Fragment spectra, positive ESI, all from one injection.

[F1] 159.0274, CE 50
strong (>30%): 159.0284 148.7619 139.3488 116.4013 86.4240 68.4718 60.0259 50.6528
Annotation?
Composition C5H4N4NaO+; not identified further. Another ion of the same compound would help confirm this. Some main peaks are unassigned, so the spectrum may be mixed. Elutes at 2.5 min.

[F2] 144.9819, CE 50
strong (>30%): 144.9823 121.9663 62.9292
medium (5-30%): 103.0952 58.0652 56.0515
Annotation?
Reads as inorganic or metal-containing ion. Confidence 0.65. Elutes at 2.5 min.

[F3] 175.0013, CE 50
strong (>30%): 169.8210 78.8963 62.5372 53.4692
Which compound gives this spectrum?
Composition C5H4KN4O+; not identified further. Another ion of the same compound would help confirm this. Some main peaks are unassigned, so the spectrum may be mixed. Elutes at 2.5 min.

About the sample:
Organism or sample type: Homo sapiens (uninfected)
MS platform: Thermo Orbitrap Exploris 240
Time: 12 h
Material: red blood cells
Health: uninfected
Dose: 41 µM
Run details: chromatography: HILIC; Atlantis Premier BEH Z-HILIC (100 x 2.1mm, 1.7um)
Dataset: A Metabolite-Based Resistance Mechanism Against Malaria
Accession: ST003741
